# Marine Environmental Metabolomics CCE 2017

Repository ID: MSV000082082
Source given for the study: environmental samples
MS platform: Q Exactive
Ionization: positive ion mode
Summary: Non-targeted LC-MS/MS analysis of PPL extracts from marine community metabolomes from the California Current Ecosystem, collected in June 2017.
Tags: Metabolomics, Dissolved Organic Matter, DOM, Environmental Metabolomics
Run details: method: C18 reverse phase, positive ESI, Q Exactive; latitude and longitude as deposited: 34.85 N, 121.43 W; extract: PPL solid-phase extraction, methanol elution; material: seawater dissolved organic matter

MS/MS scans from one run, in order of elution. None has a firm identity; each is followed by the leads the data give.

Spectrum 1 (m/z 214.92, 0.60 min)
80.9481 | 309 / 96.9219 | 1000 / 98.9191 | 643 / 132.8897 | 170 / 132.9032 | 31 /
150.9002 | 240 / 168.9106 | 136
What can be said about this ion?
Reads as inorganic or metal-containing ion. (p = 0.80)

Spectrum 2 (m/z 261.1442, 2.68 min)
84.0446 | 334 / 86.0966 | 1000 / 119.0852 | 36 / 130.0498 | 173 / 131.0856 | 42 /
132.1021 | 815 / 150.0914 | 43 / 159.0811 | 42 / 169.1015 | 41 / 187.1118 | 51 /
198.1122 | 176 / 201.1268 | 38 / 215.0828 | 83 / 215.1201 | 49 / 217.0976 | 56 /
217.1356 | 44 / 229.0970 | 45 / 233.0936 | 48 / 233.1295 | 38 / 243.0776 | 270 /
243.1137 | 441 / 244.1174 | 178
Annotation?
By mass alone: 132.1021 C6H14NO2+, 130.0498 C5H8NO3+, 86.0966 C5H12N+, 84.0446 C4H6NO+.

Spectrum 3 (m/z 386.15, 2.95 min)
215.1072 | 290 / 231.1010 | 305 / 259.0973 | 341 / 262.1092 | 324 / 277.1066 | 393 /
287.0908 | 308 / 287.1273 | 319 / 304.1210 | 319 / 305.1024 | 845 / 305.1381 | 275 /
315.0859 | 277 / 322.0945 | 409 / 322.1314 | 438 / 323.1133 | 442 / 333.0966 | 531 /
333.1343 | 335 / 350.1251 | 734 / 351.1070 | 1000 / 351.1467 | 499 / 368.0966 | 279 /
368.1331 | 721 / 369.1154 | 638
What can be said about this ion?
Reads as metal adduct ion. (p = 0.51)

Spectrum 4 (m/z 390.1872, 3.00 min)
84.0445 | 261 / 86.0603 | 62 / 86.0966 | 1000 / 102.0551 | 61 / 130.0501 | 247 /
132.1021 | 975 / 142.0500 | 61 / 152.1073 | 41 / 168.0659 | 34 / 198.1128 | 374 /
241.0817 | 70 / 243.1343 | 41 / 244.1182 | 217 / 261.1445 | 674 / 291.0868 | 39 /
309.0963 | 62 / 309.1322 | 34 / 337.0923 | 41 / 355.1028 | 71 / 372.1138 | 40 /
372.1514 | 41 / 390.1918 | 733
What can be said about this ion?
By mass alone: 142.0500 C6H8NO3+, 132.1021 C6H14NO2+, 130.0501 C5H8NO3+, 102.0551 C4H8NO2+, 86.0966 C5H12N+, 86.0603 C4H8NO+, 84.0445 C4H6NO+.

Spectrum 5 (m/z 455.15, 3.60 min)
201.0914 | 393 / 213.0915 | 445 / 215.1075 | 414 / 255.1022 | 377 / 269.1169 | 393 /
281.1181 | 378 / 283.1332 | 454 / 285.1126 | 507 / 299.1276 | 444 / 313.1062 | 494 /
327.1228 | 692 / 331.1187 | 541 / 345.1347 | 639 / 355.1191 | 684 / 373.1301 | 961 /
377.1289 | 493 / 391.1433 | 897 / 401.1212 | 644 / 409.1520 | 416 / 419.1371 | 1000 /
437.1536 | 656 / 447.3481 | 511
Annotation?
Reads as metal adduct ion. (p = 0.60)

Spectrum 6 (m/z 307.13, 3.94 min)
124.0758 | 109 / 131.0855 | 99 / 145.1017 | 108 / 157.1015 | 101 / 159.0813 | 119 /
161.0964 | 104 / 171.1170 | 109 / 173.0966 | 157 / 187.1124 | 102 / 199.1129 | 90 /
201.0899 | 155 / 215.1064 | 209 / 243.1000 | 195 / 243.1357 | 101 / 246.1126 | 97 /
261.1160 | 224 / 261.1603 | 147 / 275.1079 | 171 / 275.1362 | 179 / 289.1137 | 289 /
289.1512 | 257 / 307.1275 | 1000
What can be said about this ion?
By mass alone: 171.1170 C13H15+, 145.1017 C11H13+, 131.0855 C10H11+, 124.0758 C7H10NO+.

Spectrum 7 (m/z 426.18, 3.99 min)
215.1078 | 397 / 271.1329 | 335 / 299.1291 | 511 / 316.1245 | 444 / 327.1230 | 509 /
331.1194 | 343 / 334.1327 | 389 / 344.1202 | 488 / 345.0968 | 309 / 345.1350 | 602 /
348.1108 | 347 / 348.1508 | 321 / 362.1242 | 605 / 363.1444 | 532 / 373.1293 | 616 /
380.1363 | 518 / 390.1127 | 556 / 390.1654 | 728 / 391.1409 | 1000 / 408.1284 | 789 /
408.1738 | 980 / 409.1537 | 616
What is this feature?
Unknown.

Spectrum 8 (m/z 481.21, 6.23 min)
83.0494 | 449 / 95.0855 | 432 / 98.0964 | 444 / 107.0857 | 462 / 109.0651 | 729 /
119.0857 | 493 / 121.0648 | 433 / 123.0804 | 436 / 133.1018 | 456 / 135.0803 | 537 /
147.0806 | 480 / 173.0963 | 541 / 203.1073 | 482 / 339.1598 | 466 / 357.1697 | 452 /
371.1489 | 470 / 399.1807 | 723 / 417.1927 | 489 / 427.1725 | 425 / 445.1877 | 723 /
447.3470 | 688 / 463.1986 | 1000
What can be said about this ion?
By mass alone: 133.1018 C10H13+, 123.0804 C8H11O+, 121.0648 C8H9O+, 119.0857 C9H11+, 109.0651 C7H9O+, 107.0857 C8H11+, 98.0964 C6H12N+, 95.0855 C7H11+, 83.0494 C5H7O+.

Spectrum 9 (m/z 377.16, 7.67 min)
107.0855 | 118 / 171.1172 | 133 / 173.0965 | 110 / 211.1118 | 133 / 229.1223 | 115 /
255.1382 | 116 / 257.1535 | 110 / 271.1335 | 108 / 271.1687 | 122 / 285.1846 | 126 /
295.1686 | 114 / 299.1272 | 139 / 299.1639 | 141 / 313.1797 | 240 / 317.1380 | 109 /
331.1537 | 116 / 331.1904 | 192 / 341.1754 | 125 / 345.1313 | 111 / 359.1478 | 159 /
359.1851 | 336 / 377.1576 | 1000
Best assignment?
By mass alone: 171.1172 C13H15+, 107.0855 C8H11+.

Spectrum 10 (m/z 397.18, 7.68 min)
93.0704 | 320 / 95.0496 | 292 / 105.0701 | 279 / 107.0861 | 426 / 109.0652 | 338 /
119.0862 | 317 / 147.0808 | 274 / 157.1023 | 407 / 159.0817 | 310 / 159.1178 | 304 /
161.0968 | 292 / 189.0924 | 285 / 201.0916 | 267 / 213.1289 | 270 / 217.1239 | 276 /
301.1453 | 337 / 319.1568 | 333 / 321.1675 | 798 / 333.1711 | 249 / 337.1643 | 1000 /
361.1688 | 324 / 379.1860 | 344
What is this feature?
By mass alone: 159.1178 C12H15+, 119.0862 C9H11+, 109.0652 C7H9O+, 107.0861 C8H11+, 105.0701 C8H9+, 95.0496 C6H7O+, 93.0704 C7H9+.

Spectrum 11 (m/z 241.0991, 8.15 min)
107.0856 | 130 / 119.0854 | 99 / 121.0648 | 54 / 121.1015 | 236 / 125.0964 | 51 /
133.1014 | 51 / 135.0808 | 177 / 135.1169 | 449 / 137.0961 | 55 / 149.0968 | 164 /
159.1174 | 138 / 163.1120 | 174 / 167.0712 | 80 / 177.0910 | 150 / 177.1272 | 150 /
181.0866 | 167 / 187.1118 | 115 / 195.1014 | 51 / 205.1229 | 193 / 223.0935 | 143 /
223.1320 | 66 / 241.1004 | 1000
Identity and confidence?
By mass alone: 163.1120 C11H15O+, 159.1174 C12H15+, 149.0968 C10H13O+, 137.0961 C9H13O+, 135.1169 C10H15+, 135.0808 C9H11O+, 133.1014 C10H13+, 125.0964 C8H13O+, 121.1015 C9H13+, 121.0648 C8H9O+, 119.0854 C9H11+, 107.0856 C8H11+.

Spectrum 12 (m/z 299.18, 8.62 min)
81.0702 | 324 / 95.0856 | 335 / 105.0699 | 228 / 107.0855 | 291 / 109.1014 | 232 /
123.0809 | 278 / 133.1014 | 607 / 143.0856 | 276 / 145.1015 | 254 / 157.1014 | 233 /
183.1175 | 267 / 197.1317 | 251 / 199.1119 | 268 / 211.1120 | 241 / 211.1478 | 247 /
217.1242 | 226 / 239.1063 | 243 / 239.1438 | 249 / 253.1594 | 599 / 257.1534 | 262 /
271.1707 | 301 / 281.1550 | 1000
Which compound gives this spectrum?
By mass alone: 143.0856 C11H11+, 133.1014 C10H13+, 123.0809 C8H11O+, 109.1014 C8H13+, 107.0855 C8H11+, 105.0699 C8H9+, 95.0856 C7H11+, 81.0702 C6H9+.

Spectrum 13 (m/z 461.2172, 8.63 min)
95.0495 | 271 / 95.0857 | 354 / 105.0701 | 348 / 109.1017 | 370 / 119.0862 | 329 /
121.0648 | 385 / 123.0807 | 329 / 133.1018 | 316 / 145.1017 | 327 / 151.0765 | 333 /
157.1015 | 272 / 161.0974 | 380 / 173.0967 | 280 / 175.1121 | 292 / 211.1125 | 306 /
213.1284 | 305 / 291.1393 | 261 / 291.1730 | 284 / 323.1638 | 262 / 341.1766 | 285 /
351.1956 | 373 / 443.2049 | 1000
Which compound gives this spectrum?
By mass alone: 145.1017 C11H13+, 133.1018 C10H13+, 123.0807 C8H11O+, 121.0648 C8H9O+, 119.0862 C9H11+, 109.1017 C8H13+, 105.0701 C8H9+, 95.0857 C7H11+, 95.0495 C6H7O+.

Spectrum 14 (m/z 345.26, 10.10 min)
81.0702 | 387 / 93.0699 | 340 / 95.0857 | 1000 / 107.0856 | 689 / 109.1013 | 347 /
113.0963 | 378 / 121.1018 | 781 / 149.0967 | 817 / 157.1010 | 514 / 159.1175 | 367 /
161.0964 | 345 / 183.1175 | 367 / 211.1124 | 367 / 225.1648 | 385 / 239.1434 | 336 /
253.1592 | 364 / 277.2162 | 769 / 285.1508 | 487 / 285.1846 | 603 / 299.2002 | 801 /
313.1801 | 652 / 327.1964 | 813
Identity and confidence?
By mass alone: 159.1175 C12H15+, 121.1018 C9H13+, 113.0963 C7H13O+, 109.1013 C8H13+, 107.0856 C8H11+, 95.0857 C7H11+, 93.0699 C7H9+, 81.0702 C6H9+.

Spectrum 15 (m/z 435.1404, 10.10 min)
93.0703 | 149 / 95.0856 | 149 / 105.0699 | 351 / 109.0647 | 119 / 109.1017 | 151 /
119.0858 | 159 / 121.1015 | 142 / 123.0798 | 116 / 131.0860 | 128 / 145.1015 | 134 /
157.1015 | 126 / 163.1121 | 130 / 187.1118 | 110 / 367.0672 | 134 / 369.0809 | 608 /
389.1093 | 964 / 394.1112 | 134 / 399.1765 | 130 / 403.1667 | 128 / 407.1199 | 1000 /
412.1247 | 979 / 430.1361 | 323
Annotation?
By mass alone: 163.1121 C11H15O+, 145.1015 C11H13+, 131.0860 C10H11+, 121.1015 C9H13+, 119.0858 C9H11+, 109.1017 C8H13+, 109.0647 C7H9O+, 105.0699 C8H9+, 95.0856 C7H11+, 93.0703 C7H9+.

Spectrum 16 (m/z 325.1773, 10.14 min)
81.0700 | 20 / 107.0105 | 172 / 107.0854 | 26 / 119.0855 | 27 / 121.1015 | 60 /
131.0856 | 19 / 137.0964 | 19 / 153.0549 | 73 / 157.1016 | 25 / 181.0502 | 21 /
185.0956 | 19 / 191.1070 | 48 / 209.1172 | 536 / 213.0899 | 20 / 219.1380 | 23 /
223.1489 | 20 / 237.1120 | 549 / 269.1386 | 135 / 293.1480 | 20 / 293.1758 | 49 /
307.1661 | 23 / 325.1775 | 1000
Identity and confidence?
By mass alone: 153.0549 C8H9O3+, 121.1015 C9H13+.

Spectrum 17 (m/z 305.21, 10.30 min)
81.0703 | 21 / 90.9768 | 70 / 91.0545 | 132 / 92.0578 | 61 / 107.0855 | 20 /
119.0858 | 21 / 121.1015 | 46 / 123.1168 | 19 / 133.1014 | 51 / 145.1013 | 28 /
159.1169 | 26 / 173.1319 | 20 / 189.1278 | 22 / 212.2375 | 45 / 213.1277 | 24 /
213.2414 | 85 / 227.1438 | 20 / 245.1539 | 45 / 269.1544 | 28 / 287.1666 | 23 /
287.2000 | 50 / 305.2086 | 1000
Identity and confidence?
By mass alone: 173.1319 C13H17+, 159.1169 C12H15+, 145.1013 C11H13+, 133.1014 C10H13+, 123.1168 C9H15+, 121.1015 C9H13+, 119.0858 C9H11+, 107.0855 C8H11+, 91.0545 C7H7+, 81.0703 C6H9+.

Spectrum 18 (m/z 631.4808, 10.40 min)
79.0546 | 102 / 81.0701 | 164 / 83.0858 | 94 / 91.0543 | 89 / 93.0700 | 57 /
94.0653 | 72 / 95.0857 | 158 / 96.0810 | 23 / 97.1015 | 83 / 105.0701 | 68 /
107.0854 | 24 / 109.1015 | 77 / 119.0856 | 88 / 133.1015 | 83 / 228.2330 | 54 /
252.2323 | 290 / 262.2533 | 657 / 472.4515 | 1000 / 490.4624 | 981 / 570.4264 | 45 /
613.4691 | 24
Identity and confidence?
By mass alone: 133.1015 C10H13+, 119.0856 C9H11+, 109.1015 C8H13+, 105.0701 C8H9+, 97.1015 C7H13+, 95.0857 C7H11+, 94.0653 C6H8N+, 93.0700 C7H9+, 91.0543 C7H7+, 83.0858 C6H11+, 81.0701 C6H9+, 79.0546 C6H7+.

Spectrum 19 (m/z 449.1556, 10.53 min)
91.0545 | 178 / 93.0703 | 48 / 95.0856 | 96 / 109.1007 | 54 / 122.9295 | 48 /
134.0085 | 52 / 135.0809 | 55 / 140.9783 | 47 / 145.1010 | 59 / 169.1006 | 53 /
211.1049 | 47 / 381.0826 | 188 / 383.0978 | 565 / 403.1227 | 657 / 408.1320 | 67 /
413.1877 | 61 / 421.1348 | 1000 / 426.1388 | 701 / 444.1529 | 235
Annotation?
By mass alone: 145.1010 C11H13+, 135.0809 C9H11O+, 109.1007 C8H13+, 95.0856 C7H11+, 91.0545 C7H7+.

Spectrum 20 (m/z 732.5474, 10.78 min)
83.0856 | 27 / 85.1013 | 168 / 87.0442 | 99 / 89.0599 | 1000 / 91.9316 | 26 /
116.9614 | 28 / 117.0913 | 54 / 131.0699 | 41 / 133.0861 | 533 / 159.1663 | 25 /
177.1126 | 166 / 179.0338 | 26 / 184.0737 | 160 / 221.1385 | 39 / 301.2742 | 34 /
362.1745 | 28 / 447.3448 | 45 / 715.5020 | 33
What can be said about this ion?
By mass alone: 133.0861 C6H13O3+, 117.0913 C6H13O2+, 89.0599 C4H9O2+, 87.0442 C4H7O2+, 85.1013 C6H13+.

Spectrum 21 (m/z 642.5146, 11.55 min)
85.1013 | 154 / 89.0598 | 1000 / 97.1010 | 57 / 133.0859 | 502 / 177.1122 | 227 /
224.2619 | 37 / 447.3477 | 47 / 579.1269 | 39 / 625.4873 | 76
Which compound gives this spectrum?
By mass alone: 133.0859 C6H13O3+, 97.1010 C7H13+, 89.0598 C4H9O2+, 85.1013 C6H13+.
